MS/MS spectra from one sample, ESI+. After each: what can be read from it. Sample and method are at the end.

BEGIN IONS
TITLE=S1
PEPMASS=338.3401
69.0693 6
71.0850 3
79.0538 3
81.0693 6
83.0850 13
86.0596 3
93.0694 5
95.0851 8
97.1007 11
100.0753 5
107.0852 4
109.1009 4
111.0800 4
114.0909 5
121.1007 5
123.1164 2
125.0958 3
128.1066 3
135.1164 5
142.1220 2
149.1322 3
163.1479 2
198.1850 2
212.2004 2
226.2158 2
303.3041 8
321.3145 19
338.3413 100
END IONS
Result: C22H44NO+; most likely C22H43NO as [M+H]+. No structure assigned. tR 18.9 min.
Peak assignments: 69.0693 = C5H9+; 71.0850 = C5H11+; 79.0538 = C6H7+; 81.0693 = C6H9+; 83.0850 = C6H11+; 86.0596 = C4H8NO+; 93.0694 = C7H9+; 95.0851 = C7H11+; 97.1007 = C7H13+; 100.0753 = C5H10NO+; 107.0852 = C8H11+; 109.1009 = C8H13+; 111.0800 = C7H11O+; 114.0909 = C6H12NO+; 121.1007 = C9H13+; 123.1164 = C9H15+; 125.0958 = C8H13O+; 128.1066 = C7H14NO+; 135.1164 = C10H15+; 142.1220 = C8H16NO+ loss of C14H28; 149.1322 = C11H17+ loss of C11H27NO; 163.1479 = C12H19+ loss of C10H25NO; 198.1850 = C12H24NO+ loss of C10H20; 212.2004 = C13H26NO+ loss of C9H18; 226.2158 = C14H28NO+ loss of C8H16; 303.3041 = C22H39+ loss of H2O + NH3; 321.3145 = C22H41O+ loss of NH3; 338.3413 = C22H44NO+ precursor

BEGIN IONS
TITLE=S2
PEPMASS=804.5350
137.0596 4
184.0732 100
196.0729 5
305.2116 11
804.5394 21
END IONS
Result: Tentatively CCCCC=CCCCCCCCC(=O)OC(COC(=O)CCCCCCC1C(O)CC(O)C1C=CC(O)CCCCC)COP(=O)([O-])OCC[N+](C)(C)C or a related isomer (C42H78NO11P, [M+H]+). tR 18.4 min.
Chance of each structure for C42H78NO11P [M+H]+: CCCCC=CCCCCCCCC(=O)OC(COC(=O)CCCCCCC1C(O)CC(O)C1C=CC(O)CCCCC)COP(=O)([O-])OCC[N+](C)(C)C: 0.07; CCCCC=CCCCCCCCC(=O)OCC(COP(=O)([O-])OCC[N+](C)(C)C)OC(=O)CCCCCCC1C(O)CC(O)C1C=CC(O)CCCCC: 0.04; none of these: 0.89
Peak assignments: 137.0596 = C8H9O2+; 184.0732 = C5H15NO4P+; 196.0729 = C6H15NO4P+; 305.2116 = C19H29O3+; 804.5394 = C42H79NO11P+ precursor

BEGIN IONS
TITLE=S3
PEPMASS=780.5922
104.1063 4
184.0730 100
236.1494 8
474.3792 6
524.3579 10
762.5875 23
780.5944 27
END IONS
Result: Tentative composition C45H83NO7P+. This scan alone may not settle the call. tR 19.5 min.
Peak assignments: 184.0730 = C5H15NO4P+; 780.5944 = C45H83NO7P+ precursor

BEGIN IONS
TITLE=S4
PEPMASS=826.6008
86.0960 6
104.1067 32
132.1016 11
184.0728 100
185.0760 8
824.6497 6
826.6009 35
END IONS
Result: Low-mass fragments fit 104.1067 C5H14NO+, 86.0960 C5H12N+. Possible markers: 104.1067 (choline). No confident formula. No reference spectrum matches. tR 19.9 min.

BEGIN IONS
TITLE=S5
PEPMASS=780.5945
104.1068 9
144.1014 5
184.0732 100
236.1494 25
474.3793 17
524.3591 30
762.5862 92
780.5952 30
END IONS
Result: Neutral losses: H2O to 762.5862. Low-mass fragments fit 104.1068 C5H14NO+. No confident formula. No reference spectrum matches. tR 19.8 min.

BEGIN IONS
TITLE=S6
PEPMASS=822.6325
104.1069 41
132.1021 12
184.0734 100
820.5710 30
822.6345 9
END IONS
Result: C48H89NO7P+; most likely C48H88NO7P as [M+H]+. No structure assigned. tR 20.0 min.
Peak assignments: 104.1069 = C5H14NO+; 132.1021 = C6H14NO2+; 184.0734 = C5H15NO4P+; 822.6345 = C48H89NO7P+ precursor

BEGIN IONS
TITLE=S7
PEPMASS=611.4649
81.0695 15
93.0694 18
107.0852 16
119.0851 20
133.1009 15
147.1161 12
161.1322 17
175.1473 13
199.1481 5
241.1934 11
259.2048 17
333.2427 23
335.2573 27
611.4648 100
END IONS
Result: C39H63O5+; most likely C39H62O5 as [M+H]+. No structure assigned. This scan alone may not settle the call. tR 18.0 min.
Peak assignments: 81.0695 = C6H9+; 93.0694 = C7H9+; 107.0852 = C8H11+; 119.0851 = C9H11+; 133.1009 = C10H13+; 147.1161 = C11H15+; 161.1322 = C12H17+; 175.1473 = C13H19+; 199.1481 = C15H19+; 241.1934 = C18H25+; 259.2048 = C18H27O+; 333.2427 = C21H33O3+; 335.2573 = C21H35O3+; 611.4648 = C39H63O5+ precursor

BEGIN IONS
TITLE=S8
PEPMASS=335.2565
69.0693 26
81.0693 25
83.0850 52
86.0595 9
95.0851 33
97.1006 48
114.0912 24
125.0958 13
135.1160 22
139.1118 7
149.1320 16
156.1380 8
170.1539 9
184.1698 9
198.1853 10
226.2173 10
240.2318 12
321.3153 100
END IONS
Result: Low-mass fragments fit 149.1320 C11H17+, 139.1118 C9H15O+, 135.1160 C10H15+, 97.1006 C7H13+, 95.0851 C7H11+, 86.0595 C4H8NO+, 83.0850 C6H11+, 81.0693 C6H9+, 69.0693 C5H9+. No confident formula. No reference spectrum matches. tR 19.0 min.

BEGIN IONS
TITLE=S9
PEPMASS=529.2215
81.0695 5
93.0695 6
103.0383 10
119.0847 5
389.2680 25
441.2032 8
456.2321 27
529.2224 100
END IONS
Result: C33H29N4O3+; most likely C33H28N4O3 as [M+H]+. No structure assigned. This scan alone may not settle the call. tR 18.5 min.
Chance of each structure for C33H28N4O3 [M+H]+: Cc1cc(C)c(-c2c3nc(cc4nc(cc5[nH]c(c6c7[nH]c2cc7C(=O)OC6=O)CC5(C)C)C=C4)C=C3)c(C)c1: 0.21; none of these: 0.79
Peak assignments: 81.0695 = C6H9+; 93.0695 = C7H9+; 103.0383 = C4H7O3+; 119.0847 = C9H11+; 456.2321 = C31H28N4+•; 529.2224 = C33H29N4O3+ precursor

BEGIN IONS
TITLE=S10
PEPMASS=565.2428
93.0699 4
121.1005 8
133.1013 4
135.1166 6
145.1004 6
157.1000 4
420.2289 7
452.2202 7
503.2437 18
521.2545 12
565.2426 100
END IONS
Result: Neutral losses: CO2 to 521.2545. Low-mass fragments fit 145.1004 C11H13+, 135.1166 C10H15+, 133.1013 C10H13+, 121.1005 C9H13+, 93.0699 C7H9+. Formula candidates: C32H37O9+, score 0.25. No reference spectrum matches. tR 17.3 min.

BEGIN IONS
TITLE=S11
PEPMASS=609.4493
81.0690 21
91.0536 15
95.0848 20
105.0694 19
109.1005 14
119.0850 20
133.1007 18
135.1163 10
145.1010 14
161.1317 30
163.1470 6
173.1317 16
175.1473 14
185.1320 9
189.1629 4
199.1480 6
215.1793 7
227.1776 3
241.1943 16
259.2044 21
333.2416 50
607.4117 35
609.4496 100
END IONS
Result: Tentative composition C39H61O5+. tR 17.1 min.
Peak assignments: 81.0690 = C6H9+; 91.0536 = C7H7+; 95.0848 = C7H11+; 105.0694 = C8H9+; 109.1005 = C8H13+; 119.0850 = C9H11+; 133.1007 = C10H13+; 135.1163 = C10H15+; 145.1010 = C11H13+; 161.1317 = C12H17+; 163.1470 = C12H19+; 173.1317 = C13H17+; 175.1473 = C13H19+; 185.1320 = C14H17+; 189.1629 = C14H21+; 199.1480 = C15H19+; 215.1793 = C16H23+; 227.1776 = C17H23+; 241.1943 = C18H25+; 259.2044 = C18H27O+; 333.2416 = C21H33O3+; 609.4496 = C39H61O5+ precursor

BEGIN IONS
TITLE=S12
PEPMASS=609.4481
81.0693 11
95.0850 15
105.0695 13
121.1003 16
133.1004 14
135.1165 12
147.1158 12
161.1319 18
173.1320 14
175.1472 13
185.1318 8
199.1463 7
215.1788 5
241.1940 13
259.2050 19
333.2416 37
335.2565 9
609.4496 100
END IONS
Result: Tentative composition C39H61O5+. tR 18.6 min.
Peak assignments: 81.0693 = C6H9+; 95.0850 = C7H11+; 105.0695 = C8H9+; 121.1003 = C9H13+; 133.1004 = C10H13+; 135.1165 = C10H15+; 147.1158 = C11H15+; 161.1319 = C12H17+; 173.1320 = C13H17+; 175.1472 = C13H19+; 185.1318 = C14H17+; 215.1788 = C16H23+; 241.1940 = C18H25+; 259.2050 = C18H27O+; 333.2416 = C21H33O3+; 335.2565 = C21H35O3+; 609.4496 = C39H61O5+ precursor

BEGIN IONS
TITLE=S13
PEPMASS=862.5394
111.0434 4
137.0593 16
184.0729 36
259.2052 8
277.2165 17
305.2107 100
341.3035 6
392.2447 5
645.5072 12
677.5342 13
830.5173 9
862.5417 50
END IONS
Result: Tentative composition C44H81NO13P+. tR 19.5 min.
Chance of each structure for C44H80NO13P [M+H]+: CCCCCCCCCCCCCCCCCC(=O)OCC(COP(=O)(O)OCC(N)C(=O)O)OC(=O)CCCCCCC1C(O)CC(=O)C1C=CC(O)CCCCC: 0.07; CCCCCCCCCCCCCCCCCC(=O)OC(COC(=O)CCCCCCC1C(=O)CC(O)C1C=CC(O)CCCCC)COP(=O)(O)OCC(N)C(=O)O: 0.05; none of these: 0.88
Peak assignments: 137.0593 = C8H9O2+; 184.0729 = C5H15NO4P+; 259.2052 = C18H27O+; 277.2165 = C18H29O2+; 305.2107 = C19H29O3+; 341.3035 = C21H41O3+; 392.2447 = C22H34NO5+; 645.5072 = C40H69O6+; 677.5342 = C41H73O7+ loss of C3H8NO6P; 830.5173 = C43H77NO12P+ loss of CH4O; 862.5417 = C44H81NO13P+ precursor

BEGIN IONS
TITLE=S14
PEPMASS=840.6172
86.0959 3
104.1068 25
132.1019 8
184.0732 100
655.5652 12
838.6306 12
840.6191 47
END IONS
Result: Low-mass fragments fit 132.1019 C6H14NO2+, 104.1068 C5H14NO+. Possible markers: 104.1068 (choline). No confident formula. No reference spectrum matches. tR 19.8 min.

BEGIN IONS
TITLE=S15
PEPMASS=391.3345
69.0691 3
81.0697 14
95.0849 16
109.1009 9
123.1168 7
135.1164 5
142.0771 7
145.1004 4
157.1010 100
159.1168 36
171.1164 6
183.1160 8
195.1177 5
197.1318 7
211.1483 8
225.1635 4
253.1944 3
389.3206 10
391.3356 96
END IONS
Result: Tentative composition C29H43+. This ion alone may not settle the call. tR 17.8 min.
Peak assignments: 81.0697 = C6H9+; 95.0849 = C7H11+; 109.1009 = C8H13+; 123.1168 = C9H15+; 135.1164 = C10H15+; 157.1010 = C12H13+; 159.1168 = C12H15+; 171.1164 = C13H15+; 183.1160 = C14H15+; 195.1177 = C15H15+ loss of C14H28; 197.1318 = C15H17+ loss of C14H26; 211.1483 = C16H19+ loss of C13H24; 225.1635 = C17H21+ loss of C12H22; 391.3356 = C29H43+ precursor

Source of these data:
Species: Orbicella faveolata
Mass spectrometer: impact II
Preparation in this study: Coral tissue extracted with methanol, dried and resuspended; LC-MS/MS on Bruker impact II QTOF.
Run details: time: Fall; material: coral tissue extract; health: healthy (SCTLD absent); setting: ECA; treatment: epoxy
Title: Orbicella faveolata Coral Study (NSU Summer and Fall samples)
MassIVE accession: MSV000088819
